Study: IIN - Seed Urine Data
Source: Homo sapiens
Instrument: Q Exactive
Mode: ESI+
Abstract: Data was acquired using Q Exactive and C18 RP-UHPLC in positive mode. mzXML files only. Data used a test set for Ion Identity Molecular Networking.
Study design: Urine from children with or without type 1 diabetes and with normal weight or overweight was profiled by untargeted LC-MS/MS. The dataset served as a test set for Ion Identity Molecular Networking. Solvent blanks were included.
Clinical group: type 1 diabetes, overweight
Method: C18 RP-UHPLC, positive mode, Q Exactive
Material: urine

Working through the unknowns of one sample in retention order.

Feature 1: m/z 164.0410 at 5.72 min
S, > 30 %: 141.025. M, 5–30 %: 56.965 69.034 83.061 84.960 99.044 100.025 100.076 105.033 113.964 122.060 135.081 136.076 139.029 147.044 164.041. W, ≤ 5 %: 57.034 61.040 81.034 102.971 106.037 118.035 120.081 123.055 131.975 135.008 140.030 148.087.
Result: Mass differences fit CH2O2 + H2O to 100.025.

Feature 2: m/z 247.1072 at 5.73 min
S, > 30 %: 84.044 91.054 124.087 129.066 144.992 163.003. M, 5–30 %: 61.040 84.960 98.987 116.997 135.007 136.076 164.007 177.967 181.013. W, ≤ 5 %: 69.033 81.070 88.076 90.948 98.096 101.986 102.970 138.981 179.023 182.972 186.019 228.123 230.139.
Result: Ion formula C13H15N2O3+; adduct and structure open.

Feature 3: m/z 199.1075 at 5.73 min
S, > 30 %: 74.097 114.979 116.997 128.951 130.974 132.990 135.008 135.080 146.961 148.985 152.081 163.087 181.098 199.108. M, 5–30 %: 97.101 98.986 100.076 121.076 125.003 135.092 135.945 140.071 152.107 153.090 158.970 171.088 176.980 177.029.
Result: Best ion formula, uncertain: C9H15N2O3+. This spectrum alone may not be enough to confirm it. Much of the strong signal is not assigned to this ion.

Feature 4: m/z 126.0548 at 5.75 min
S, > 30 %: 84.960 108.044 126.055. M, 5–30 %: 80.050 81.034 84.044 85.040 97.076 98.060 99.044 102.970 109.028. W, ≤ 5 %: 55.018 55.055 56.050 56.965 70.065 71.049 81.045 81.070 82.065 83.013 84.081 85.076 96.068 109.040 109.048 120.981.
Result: Likely formula C6H7NO2 ([M+H]+, ion C6H8NO2+). (p = 0.87).
Fragment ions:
  m/z 71.049 C4H7O+ (loss of C2HNO)
  m/z 80.050 C5H6N+ (loss of CH2O2)
  m/z 81.034 C5H5O+ (loss of CH3NO)
  m/z 84.044 C4H6NO+ (loss of C2H2O)
  m/z 98.060 C5H8NO+ (loss of CO)
  m/z 99.044 C5H7O2+ (loss of HCN)
  m/z 108.044 C6H6NO+ (loss of H2O)
  m/z 109.028 C6H5O2+ (loss of NH3)
  m/z 126.055 precursor

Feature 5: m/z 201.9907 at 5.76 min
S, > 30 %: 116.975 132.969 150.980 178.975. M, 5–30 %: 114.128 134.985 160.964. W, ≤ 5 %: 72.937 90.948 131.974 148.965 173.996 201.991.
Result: Likely inorganic or metal-containing ion. (p = 0.80)

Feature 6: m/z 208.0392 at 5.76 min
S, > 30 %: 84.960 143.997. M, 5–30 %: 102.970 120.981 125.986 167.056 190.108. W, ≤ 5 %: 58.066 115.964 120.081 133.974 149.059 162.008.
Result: Likely calcium adduct ion: CaC7H10N3O2+. (p = 0.80)

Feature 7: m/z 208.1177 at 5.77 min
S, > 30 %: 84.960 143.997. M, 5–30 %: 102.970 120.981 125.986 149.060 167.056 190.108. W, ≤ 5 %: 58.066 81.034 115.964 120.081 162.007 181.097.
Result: Best ion formula, uncertain: C8H18NO5+. This spectrum alone may not be enough to confirm it. Much of the strong signal is not assigned to this ion.

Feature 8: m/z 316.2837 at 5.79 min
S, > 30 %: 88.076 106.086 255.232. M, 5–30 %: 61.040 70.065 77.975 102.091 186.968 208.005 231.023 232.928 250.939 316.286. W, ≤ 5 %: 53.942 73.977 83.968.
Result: [M+H]+ of C18H37NO3; a weak lead is N,N-bis(2-hydroxyethyl)tetradecanamide, CCCCCCCCCCCCCC(=O)N(CCO)CCO or something close to it. Class: Fatty Acyls. (p = 0.55).
Fragment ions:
  m/z 70.065 C4H8N+
  m/z 88.076 C4H10NO+
  m/z 102.091 C5H12NO+
  m/z 106.086 C4H12NO2+
  m/z 255.232 C16H31O2+ (loss of C2H7NO)
  m/z 316.286 precursor
Ranked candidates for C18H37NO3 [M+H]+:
  55% N,N-bis(2-hydroxyethyl)tetradecanamide, CCCCCCCCCCCCCC(=O)N(CCO)CCO
  45% other
